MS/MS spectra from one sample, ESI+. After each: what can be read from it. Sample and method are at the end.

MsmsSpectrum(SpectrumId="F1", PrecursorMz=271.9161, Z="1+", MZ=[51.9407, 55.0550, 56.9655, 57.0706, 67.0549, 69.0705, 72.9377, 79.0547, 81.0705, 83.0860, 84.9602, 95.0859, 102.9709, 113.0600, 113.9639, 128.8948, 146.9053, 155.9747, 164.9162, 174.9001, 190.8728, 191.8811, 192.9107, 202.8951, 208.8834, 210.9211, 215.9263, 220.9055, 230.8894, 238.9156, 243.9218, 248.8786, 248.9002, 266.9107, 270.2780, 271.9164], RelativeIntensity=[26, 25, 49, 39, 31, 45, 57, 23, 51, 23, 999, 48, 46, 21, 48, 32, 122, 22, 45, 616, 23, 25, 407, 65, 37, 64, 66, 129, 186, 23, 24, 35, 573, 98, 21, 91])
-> Likely inorganic or metal-containing ion. Estimated probability 0.80. Observed at 376 s.

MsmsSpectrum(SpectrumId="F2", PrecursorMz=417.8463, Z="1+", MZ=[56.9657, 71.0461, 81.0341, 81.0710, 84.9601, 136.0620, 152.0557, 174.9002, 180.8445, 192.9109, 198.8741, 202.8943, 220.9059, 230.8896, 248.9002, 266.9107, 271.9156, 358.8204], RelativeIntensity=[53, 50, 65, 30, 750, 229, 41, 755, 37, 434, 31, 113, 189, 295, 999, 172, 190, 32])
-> Likely inorganic or metal-containing ion. Estimated probability 0.80. Observed at 376 s.

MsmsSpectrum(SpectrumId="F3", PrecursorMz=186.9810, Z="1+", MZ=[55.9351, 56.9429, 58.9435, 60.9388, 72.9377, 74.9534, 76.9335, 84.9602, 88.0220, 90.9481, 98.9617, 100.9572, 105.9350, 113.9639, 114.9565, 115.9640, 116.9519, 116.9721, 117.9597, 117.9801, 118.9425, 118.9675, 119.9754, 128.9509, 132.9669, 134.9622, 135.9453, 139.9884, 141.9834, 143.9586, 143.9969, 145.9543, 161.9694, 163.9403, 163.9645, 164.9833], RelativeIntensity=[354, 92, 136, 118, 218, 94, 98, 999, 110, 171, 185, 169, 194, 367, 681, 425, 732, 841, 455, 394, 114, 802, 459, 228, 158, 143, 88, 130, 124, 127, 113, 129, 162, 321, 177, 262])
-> Likely inorganic or metal-containing ion. Estimated probability 0.80. Observed at 377 s.

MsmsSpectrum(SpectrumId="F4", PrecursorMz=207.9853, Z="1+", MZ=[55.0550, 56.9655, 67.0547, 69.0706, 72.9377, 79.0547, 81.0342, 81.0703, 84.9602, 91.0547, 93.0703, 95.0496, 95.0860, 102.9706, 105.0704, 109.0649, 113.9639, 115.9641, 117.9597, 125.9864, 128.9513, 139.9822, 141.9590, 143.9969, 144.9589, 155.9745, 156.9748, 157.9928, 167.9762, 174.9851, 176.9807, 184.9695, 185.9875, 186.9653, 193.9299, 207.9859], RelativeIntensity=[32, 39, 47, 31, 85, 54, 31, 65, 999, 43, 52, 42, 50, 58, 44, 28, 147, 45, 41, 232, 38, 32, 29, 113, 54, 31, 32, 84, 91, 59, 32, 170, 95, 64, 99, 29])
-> Likely inorganic or metal-containing ion. Estimated probability 0.80. Observed at 378 s.

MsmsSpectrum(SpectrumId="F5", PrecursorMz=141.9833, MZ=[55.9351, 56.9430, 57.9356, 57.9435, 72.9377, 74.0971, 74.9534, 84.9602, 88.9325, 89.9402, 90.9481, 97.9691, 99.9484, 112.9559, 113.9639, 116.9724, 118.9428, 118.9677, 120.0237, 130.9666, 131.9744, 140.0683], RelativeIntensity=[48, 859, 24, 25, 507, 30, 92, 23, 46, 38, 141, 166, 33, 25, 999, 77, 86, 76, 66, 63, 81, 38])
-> Likely inorganic or metal-containing ion. Estimated probability 0.80. Observed at 378 s.

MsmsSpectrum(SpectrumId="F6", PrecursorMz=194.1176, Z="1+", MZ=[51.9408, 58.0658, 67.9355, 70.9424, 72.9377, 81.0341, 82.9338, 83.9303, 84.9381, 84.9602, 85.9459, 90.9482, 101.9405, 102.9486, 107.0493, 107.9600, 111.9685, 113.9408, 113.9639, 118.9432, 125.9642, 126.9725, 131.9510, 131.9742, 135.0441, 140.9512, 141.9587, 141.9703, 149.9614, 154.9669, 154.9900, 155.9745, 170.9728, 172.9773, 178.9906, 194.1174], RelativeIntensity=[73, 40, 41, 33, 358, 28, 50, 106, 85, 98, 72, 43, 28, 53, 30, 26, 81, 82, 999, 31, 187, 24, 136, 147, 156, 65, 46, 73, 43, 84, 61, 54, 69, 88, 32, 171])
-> Ion formula probably C11H16NO2+. Much of the strong signal is not assigned to this ion. Observed at 379 s.

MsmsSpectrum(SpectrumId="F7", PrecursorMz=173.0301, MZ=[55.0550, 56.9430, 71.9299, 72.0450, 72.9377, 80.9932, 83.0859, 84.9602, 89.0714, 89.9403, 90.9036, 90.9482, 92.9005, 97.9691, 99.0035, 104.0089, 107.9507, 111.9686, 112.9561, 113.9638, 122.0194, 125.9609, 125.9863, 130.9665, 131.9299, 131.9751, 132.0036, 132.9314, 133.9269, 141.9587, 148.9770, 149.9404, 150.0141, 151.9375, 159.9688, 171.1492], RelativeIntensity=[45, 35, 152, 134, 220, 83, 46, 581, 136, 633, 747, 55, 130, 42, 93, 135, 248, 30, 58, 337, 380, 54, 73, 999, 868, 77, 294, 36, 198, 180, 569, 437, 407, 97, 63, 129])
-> Likely inorganic or metal-containing ion. Estimated probability 0.80. Observed at 379 s.

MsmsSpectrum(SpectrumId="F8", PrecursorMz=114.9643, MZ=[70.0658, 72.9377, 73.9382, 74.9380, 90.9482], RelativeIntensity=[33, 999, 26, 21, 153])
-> Likely inorganic or metal-containing ion. Estimated probability 0.80. Observed at 382 s.

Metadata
Sample origin: Mus musculus
Mass spectrometer: Q Exactive
Preparation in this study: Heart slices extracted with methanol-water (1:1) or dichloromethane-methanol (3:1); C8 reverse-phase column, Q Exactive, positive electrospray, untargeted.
Latitude and longitude as deposited: 35.19 N, 97.44 W
Material: heart slices
Method: C8 column, positive mode, Q Exactive
Extract: methanol-water (1:1)
Title: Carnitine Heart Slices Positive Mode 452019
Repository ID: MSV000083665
